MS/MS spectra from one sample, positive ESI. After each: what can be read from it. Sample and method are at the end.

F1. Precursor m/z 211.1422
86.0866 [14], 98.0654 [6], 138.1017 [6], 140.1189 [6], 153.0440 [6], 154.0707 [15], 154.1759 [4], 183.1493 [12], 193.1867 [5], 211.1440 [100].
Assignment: The ion is C11H19N2O2+. This scan alone may not settle the call. RT 11.7 min.

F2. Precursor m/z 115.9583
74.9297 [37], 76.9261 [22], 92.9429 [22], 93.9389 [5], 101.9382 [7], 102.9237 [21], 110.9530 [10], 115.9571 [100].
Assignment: Likely inorganic or metal-containing ion. RT 12.2 min.

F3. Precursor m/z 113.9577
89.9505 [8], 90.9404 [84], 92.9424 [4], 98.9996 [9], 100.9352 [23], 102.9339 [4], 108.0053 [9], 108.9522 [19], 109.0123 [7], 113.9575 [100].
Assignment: Likely inorganic or metal-containing ion. This scan alone may not settle the call. RT 12.2 min.

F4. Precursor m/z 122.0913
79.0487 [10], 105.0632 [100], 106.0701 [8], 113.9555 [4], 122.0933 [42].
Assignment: Ion formula probably C3H12N3O2+. This scan alone may not settle the call. RT 11.9 min.

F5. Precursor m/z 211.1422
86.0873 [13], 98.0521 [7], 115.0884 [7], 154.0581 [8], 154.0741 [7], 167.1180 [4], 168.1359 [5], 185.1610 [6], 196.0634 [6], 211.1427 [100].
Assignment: Ion formula probably C11H19N2O2+. This scan alone may not settle the call. RT 12.0 min.

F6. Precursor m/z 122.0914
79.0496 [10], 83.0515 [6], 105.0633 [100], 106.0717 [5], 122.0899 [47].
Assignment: Ion formula probably C3H12N3O2+. This scan alone may not settle the call. RT 12.0 min.

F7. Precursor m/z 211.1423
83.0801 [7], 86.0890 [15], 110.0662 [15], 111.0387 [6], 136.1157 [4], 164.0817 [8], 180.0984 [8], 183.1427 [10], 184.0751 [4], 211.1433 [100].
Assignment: Ion formula probably C11H19N2O2+. This scan alone may not settle the call. RT 11.9 min.

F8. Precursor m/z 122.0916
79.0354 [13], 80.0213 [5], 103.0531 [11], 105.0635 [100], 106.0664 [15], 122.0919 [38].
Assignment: Ion formula probably C3H12N3O2+. This scan alone may not settle the call. RT 11.8 min.

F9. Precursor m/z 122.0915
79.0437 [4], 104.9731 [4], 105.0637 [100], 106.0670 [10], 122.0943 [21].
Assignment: Ion formula probably C3H12N3O2+. This scan alone may not settle the call. RT 11.7 min.

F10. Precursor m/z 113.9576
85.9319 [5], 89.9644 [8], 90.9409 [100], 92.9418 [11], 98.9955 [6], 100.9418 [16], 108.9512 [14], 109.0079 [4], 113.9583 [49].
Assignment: Likely inorganic or metal-containing ion. This scan alone may not settle the call. RT 12.2 min.

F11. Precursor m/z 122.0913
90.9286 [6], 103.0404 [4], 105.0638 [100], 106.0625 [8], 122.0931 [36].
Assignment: Ion formula probably C3H12N3O2+. This scan alone may not settle the call. RT 11.8 min.

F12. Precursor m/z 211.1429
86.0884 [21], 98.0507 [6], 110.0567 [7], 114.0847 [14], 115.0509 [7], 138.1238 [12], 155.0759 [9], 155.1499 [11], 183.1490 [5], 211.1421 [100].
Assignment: Ion formula probably C11H19N2O2+. This scan alone may not settle the call. RT 11.8 min.

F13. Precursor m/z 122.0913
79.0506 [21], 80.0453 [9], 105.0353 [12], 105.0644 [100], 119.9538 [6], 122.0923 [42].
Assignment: C3H12N3O2+; most likely C3H11N3O2 as [M+H]+. No structure assigned. This scan alone may not settle the call. RT 11.8 min.
Fragment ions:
- 105.0644: C3H9N2O2+ (NH3 lost)
- 122.0923: precursor

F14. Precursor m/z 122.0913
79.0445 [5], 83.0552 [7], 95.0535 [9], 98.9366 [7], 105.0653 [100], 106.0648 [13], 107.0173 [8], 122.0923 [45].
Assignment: C3H12N3O2+; most likely C3H11N3O2 as [M+H]+. No structure assigned. This scan alone may not settle the call. RT 12.0 min.
Fragment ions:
- 105.0653: C3H9N2O2+ (NH3 lost)
- 122.0923: precursor

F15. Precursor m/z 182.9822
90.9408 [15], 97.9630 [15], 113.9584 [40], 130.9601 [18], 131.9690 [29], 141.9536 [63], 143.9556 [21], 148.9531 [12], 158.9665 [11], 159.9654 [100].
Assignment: Likely inorganic or metal-containing ion. RT 12.2 min.

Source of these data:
Study organism: Homo sapiens
Instrument: maXis
Preparation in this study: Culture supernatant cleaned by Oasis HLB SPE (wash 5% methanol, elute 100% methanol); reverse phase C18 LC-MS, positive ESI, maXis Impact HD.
Medium: tryptic soy broth
Strain: Helicobacter pullorum MIT 98-5489
Setting: aerobic
Extract: SPE, 100% methanol elution
Method: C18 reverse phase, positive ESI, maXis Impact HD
Material: culture supernatant
Dataset: HMP cultures full set
